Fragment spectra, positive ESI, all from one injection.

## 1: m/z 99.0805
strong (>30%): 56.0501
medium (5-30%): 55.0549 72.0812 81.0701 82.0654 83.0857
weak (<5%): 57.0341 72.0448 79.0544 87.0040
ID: C6H11O+; most likely C6H10O as [M+H]+. No structure assigned. Some main peaks are unassigned, so the spectrum may be mixed. The spectrum may be mixed. RT 2.3 min. Energy setting: 30.

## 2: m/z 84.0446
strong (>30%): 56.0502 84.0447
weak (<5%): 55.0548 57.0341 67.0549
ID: C4H6NO+; most likely C4H5NO as [M+H]+. No structure assigned. A better scan would help confirm this. The spectrum may be mixed. RT 2.4 min. Energy setting: 30.
Fragment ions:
  m/z 56.0502 C3H6N+ (CO lost)
  m/z 57.0341 C3H5O+ (HCN lost)
  m/z 84.0447 precursor

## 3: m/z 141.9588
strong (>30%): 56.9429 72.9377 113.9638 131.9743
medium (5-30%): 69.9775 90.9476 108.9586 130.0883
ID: Reads as inorganic or metal-containing ion. RT 2.3 min. Energy setting: 30.

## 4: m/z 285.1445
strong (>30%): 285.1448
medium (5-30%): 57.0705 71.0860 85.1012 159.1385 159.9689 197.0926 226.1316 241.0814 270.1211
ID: Likely Palythene, CC=CNC1=C(OC)C(=NCC(=O)O)CC(O)(CO)C1 (C13H20N2O5, [M+H]+). Class: Carboxylic acids and derivatives. The spectrum may be mixed. RT 2.3 min. Energy setting: 30.
Fragment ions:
  m/z 57.0705 C4H9+
  m/z 71.0860 C5H11+
  m/z 85.1012 C6H13+
  m/z 159.1385 C9H19O2+
  m/z 197.0926 C9H13N2O3+ (C4H8O2 lost)
  m/z 226.1316 C11H18N2O3+•
  m/z 241.0814 C10H13N2O5+ (C3H8 lost)
  m/z 270.1211 C12H18N2O5+•
  m/z 285.1448 precursor
Ranked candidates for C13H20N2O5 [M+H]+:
  Palythene, CC=CNC1=C(OC)C(=NCC(=O)O)CC(O)(CO)C1 (81%)
  none of these (19%)

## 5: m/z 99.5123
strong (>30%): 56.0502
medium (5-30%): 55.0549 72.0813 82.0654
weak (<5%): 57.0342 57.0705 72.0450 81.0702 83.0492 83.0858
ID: No annotation. The spectrum may be mixed. RT 2.3 min. Energy setting: 30.

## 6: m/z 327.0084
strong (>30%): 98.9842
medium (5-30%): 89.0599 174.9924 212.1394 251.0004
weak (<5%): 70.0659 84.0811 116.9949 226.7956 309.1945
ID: Tentative composition C9H19Cl3O4P+. RT 2.4 min. Energy setting: 30.
Ranked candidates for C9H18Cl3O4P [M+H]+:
  Tris(2-chloropropyl) phosphate, CC(Cl)COP(=O)(OCC(C)Cl)OCC(C)Cl (19%)
  Tris(1-chloro-2-propyl)phosphate, CC(CCl)OP(=O)(OC(C)CCl)OC(C)CCl (17%)
  bis(1-chloropropan-2-yl) 2-chloropropyl phosphate, CC(Cl)COP(=O)(OC(C)CCl)OC(C)CCl (6%)
  1-chloropropan-2-yl bis(2-chloropropyl) phosphate, CC(Cl)COP(=O)(OCC(C)Cl)OC(C)CCl (4%)
  Tris(3-chloropropyl) phosphate, O=P(OCCCCl)(OCCCCl)OCCCCl (4%)
  none of these (50%)

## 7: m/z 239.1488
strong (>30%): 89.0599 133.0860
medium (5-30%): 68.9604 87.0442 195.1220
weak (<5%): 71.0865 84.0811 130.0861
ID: Likely pentaethylene glycol, OCCOCCOCCOCCOCCO (C10H22O6, [M+H]+). Class: Organooxygen compounds. RT 2.4 min. Energy setting: 30.
Fragment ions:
  m/z 87.0442 C4H7O2+
  m/z 89.0599 C4H9O2+ (*CCOCCO)
  m/z 195.1220 C8H19O5+ (C2H4O lost)
Ranked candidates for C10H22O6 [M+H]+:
  pentaethylene glycol, OCCOCCOCCOCCOCCO (88%)
  none of these (12%)

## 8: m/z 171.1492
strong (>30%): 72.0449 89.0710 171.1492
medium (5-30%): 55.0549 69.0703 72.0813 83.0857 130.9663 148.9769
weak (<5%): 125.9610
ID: C9H19N2O+; most likely C9H18N2O as [M+H]+. No structure assigned. RT 2.3 min. Energy setting: 30.
Fragment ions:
  m/z 55.0549 C4H7+
  m/z 69.0703 C5H9+
  m/z 72.0449 C3H6NO+ (C6H13N lost)
  m/z 72.0813 C4H10N+ (C5H9NO lost)
  m/z 83.0857 C6H11+ (C3H8N2O lost)
  m/z 89.0710 C3H9N2O+ (C6H10 lost)
  m/z 171.1492 precursor
Ranked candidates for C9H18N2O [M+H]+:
  3-Cyclohexyl-1,1-dimethylurea, CN(C)C(=O)NC1CCCCC1 (27%)
  none of these (73%)

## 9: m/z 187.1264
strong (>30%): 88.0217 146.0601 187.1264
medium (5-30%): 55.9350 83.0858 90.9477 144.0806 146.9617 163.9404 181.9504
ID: [M+H]+ of C9H18N2S; a weak lead is 3-cyclohexyl-1,1-dimethylthiourea, CN(C)C(=S)NC1CCCCC1 or something close to it. RT 2.3 min. Energy setting: 30.
Fragment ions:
  m/z 83.0858 C6H11+
  m/z 88.0217 C3H6NS+ (C6H13N lost)
  m/z 187.1264 precursor
Ranked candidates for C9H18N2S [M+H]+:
  3-cyclohexyl-1,1-dimethylthiourea, CN(C)C(=S)NC1CCCCC1 (34%)
  none of these (66%)

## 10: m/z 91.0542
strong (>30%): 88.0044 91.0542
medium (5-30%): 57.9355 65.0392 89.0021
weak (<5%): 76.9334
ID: Tentative composition C7H7+. A better scan would help confirm this. RT 2.4 min. Energy setting: 30.

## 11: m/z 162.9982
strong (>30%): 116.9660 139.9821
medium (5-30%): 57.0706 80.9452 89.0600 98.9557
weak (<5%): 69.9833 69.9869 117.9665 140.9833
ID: Reads as inorganic or metal-containing ion. The spectrum may be mixed. RT 2.4 min. Energy setting: 30.

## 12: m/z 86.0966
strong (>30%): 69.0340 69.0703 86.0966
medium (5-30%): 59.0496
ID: The ion is C5H12N+. A better scan would help confirm this. RT 2.5 min. Energy setting: 30.

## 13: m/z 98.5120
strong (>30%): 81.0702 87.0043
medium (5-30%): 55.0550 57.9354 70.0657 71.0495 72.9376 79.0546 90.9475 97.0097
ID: No confident match or formula. RT 2.3 min. Energy setting: 30.

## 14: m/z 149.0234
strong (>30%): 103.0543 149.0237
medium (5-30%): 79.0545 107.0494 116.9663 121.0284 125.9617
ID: The ion is C8H5O3+. A better scan would help confirm this. The spectrum may be mixed. RT 2.4 min. Energy setting: 30.

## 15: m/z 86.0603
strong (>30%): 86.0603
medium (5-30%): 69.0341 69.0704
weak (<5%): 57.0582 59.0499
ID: Tentative composition C4H8NO+. The spectrum may be mixed. RT 2.4 min. Energy setting: 30.
Fragment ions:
  m/z 59.0499 C3H7O+ (HCN lost)
  m/z 69.0341 C4H5O+ (NH3 lost)
  m/z 86.0603 precursor
Ranked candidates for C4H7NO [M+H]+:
  cyclopropanecarboxamide, NC(=O)C1CC1 (26%)
  Methacrylamide, C=C(C)C(N)=O (4%)
  crotonoamide, CC=CC(N)=O (4%)
  none of these (66%)

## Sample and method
Acquired on: Thermo Scientific Q Exactive Plus
Repository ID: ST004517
